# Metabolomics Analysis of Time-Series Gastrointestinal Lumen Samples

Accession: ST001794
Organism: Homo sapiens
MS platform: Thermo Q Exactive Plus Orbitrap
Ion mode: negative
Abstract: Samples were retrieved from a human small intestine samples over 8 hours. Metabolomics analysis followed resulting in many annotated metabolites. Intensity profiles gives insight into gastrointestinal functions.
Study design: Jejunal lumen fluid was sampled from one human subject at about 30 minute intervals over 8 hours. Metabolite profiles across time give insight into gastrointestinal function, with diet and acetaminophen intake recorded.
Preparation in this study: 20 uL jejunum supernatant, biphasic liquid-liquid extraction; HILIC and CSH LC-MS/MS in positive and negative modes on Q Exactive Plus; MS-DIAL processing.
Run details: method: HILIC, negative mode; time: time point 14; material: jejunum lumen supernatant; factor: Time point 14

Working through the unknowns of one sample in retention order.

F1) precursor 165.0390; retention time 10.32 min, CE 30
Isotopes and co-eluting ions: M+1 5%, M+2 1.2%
strong (>30%): 75.0072 [C2H3O3- (C3H6O3 lost)] 165.0389 [C5H9O6- precursor]
medium (5-30%): 59.0122 [C2H3O2- acetate or sugar cross-ring ion] 129.0178 [C5H5O4- (2 H2O lost)] 147.0284 [C5H7O5- (H2O lost)]
weak (<5%): 57.0330 71.0122 72.9915 [C2HO3- (C3H8O3 lost)] 85.0278 [C4H5O2- (CH4O4 lost)] 87.0071 [C3H3O3- (C2H6O3 lost)] 89.0227 96.9680 99.0071 101.0229 121.0277
Call: [M-H]- of C5H10O6, probably Xylonic acid, O=C(O)C(O)C(O)C(O)CO. Class: Organooxygen compounds.
Possible structures for C5H10O6 [M-H]- (probability): Xylonic acid, O=C(O)C(O)C(O)C(O)CO (0.78); not listed (0.22)

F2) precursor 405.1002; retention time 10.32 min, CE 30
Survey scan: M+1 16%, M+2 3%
strong (>30%): 191.0548 [C7H11O6-]
medium (5-30%): 405.1002 [C14H22NaO12- precursor]
weak (<5%): 127.0384
Call: Tentative composition C14H22NaO12-. This ion alone may not settle the call.

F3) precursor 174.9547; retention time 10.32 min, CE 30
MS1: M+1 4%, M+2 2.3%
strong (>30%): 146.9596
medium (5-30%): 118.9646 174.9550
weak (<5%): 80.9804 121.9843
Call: Reads as calcium adduct ion (CaC3H3O6-). This scan alone may not settle the call.

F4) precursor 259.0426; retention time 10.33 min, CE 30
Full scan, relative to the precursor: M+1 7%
strong (>30%): 191.0547 [C7H11O6- (CHNaO2 lost)]
medium (5-30%): 231.0346
weak (<5%): 64.9574 100.1124 105.9064 170.0725 195.0131 200.2253 200.2439
Call: [M-H+HCOONa]- of C7H12O6; best candidate, uncertain: Quinic acid, O=C(O)C1(O)CC(O)C(O)C(O)C1. Class: Organooxygen compounds. This ion alone may not settle the call.

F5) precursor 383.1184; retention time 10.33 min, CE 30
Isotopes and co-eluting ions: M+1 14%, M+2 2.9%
strong (>30%): 191.0548 [C7H11O6-]
Call: Tentative composition C14H23O12-. This scan alone may not settle the call.

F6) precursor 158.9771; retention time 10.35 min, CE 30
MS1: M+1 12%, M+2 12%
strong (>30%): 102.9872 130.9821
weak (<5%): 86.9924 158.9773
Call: Reads as magnesium adduct ion (MgC3H3O6-).

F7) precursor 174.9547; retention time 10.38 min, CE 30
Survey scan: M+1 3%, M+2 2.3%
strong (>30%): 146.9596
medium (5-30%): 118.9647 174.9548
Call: Reads as calcium adduct ion (CaC3H3O6-).

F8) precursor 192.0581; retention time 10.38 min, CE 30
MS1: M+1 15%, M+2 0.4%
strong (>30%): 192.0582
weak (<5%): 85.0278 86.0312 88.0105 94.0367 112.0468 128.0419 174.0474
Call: Ion formula C7H11O6-; adduct and structure open. What was isolated is the M+1 isotope of that ion.

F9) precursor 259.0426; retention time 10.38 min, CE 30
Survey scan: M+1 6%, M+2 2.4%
strong (>30%): 191.0548 [C7H11O6- (CHNaO2 lost)]
medium (5-30%): 231.0346
weak (<5%): 105.9471 180.9964 195.0140 200.2379
Call: [M-H+HCOONa]- of C7H12O6; best candidate, uncertain: Quinic acid, O=C(O)C1(O)CC(O)C(O)C(O)C1. Class: Organooxygen compounds. This ion alone may not settle the call.

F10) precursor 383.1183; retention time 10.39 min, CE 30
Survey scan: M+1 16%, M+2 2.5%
strong (>30%): 191.0548 [C7H11O6-]
weak (<5%): 65.0923 94.1199 139.0436 191.0347 300.8147 304.2101
Call: Tentative composition C14H23O12-. This scan alone may not settle the call.

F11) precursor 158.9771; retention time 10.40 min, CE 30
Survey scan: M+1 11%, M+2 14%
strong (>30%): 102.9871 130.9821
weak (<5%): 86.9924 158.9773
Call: Reads as magnesium adduct ion (MgC3H3O6-).

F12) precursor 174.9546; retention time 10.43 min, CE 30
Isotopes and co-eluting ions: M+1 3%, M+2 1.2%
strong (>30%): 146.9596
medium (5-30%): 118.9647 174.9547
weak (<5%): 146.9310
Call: Reads as calcium adduct ion (CaC3H3O6-). This scan alone may not settle the call.

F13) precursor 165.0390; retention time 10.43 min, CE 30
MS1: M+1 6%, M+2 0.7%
strong (>30%): 75.0072 [C2H3O3- (C3H6O3 lost)] 165.0390 [C5H9O6- precursor]
medium (5-30%): 59.0123 [C2H3O2- acetate or sugar cross-ring ion] 85.0279 [C4H5O2- (CH4O4 lost)] 87.0072 [C3H3O3- (C2H6O3 lost)] 129.0179 [C5H5O4- (2 H2O lost)] 136.9301 147.0282 [C5H7O5- (H2O lost)]
weak (<5%): 57.0331 65.0477 71.0122 72.9914 89.0228 99.0072 [C4H3O3- (CH6O3 lost)] 101.0228
Call: [M-H]- of C5H10O6, probably Xylonic acid, O=C(O)C(O)C(O)C(O)CO. Class: Organooxygen compounds.
Possible structures for C5H10O6 [M-H]- (probability): Xylonic acid, O=C(O)C(O)C(O)C(O)CO (0.80); not listed (0.20)

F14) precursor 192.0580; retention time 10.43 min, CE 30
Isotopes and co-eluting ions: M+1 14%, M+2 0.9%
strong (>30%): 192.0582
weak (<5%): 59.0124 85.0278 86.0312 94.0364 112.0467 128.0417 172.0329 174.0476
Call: Tentative composition C7H11O6-. What was isolated is the M+1 isotope of that ion.

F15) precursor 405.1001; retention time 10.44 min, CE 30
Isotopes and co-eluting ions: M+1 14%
strong (>30%): 191.0547 [C7H11O6-] 405.1003 [C14H22NaO12- precursor]
weak (<5%): 141.8199 200.2500 277.8151
Call: Tentative composition C14H22NaO12-. This ion alone may not settle the call.

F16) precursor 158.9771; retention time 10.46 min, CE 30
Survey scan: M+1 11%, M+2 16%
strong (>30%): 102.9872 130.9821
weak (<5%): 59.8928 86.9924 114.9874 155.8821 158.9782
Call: Reads as magnesium adduct ion (MgC3H3O6-).

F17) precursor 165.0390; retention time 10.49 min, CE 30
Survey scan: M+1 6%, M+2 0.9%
strong (>30%): 75.0072 [C2H3O3- (C3H6O3 lost)] 165.0390 [C5H9O6- precursor]
medium (5-30%): 59.0122 85.0277 [C4H5O2- (CH4O4 lost)] 99.0073 [C4H3O3- (CH6O3 lost)] 129.0174 [C5H5O4- (2 H2O lost)] 136.9307 147.0275 [C5H7O5- (H2O lost)]
weak (<5%): 57.0330 70.8772 71.0120 72.0990 72.9914 84.9159 87.0072 89.0227
Call: [M-H]- of C5H10O6, probably Xylonic acid, O=C(O)C(O)C(O)C(O)CO. Class: Organooxygen compounds.
Possible structures for C5H10O6 [M-H]- (probability): Xylonic acid, O=C(O)C(O)C(O)C(O)CO (0.77); not listed (0.23)

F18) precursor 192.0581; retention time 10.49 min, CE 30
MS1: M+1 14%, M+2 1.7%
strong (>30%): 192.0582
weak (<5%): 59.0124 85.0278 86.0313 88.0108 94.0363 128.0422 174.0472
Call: Tentative composition C7H11O6-. What was isolated is the M+1 isotope of that ion.

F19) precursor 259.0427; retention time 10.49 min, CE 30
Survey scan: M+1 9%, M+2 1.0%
strong (>30%): 191.0549 [C7H11O6- (CHNaO2 lost)]
Call: [M-H+HCOONa]- of C7H12O6; best candidate, uncertain: Quinic acid, O=C(O)C1(O)CC(O)C(O)C(O)C1. This ion alone may not settle the call.

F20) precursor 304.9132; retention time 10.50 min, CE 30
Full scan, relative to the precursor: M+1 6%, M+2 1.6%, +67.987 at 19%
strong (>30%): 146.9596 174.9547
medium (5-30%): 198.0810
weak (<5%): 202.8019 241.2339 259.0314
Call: Reads as inorganic or metal-containing ion. This scan alone may not settle the call.

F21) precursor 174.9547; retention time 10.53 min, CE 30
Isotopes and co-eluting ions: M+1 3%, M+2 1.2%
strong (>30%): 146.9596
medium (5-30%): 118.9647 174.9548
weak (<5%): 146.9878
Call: Reads as calcium adduct ion (CaC3H3O6-). This scan alone may not settle the call.

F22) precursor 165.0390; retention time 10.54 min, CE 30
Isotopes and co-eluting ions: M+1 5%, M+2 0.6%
strong (>30%): 75.0072 [C2H3O3- (C3H6O3 lost)] 165.0390 [C5H9O6- precursor]
medium (5-30%): 59.0122 85.0279 [C4H5O2- (CH4O4 lost)] 129.0175 [C5H5O4- (2 H2O lost)] 136.9309 147.0287 [C5H7O5- (H2O lost)]
weak (<5%): 57.0331 59.0313 71.0121 72.9913 87.0072 96.8628 99.0072 [C4H3O3- (CH6O3 lost)] 101.0226 111.0071 121.1103
Call: [M-H]- of C5H10O6, probably Xylonic acid, O=C(O)C(O)C(O)C(O)CO. Class: Organooxygen compounds.
Possible structures for C5H10O6 [M-H]- (probability): Xylonic acid, O=C(O)C(O)C(O)C(O)CO (0.80); not listed (0.20)

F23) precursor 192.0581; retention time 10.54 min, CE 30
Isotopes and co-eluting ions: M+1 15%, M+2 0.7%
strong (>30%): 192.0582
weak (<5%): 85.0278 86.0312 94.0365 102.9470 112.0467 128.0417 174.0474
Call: Tentative composition C7H11O6-. What was isolated is the M+1 isotope of that ion.

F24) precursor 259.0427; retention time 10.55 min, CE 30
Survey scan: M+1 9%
strong (>30%): 191.0548 [C7H11O6- (CHNaO2 lost)]
weak (<5%): 98.0593 130.9065 180.9990 200.2268
Call: [M-H+HCOONa]- of C7H12O6; best candidate, uncertain: Quinic acid, O=C(O)C1(O)CC(O)C(O)C(O)C1. Class: Organooxygen compounds. This ion alone may not settle the call.

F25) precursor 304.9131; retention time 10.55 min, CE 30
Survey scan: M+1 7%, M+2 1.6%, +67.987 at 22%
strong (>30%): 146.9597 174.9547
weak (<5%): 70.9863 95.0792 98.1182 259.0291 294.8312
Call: Reads as inorganic or metal-containing ion. This scan alone may not settle the call.
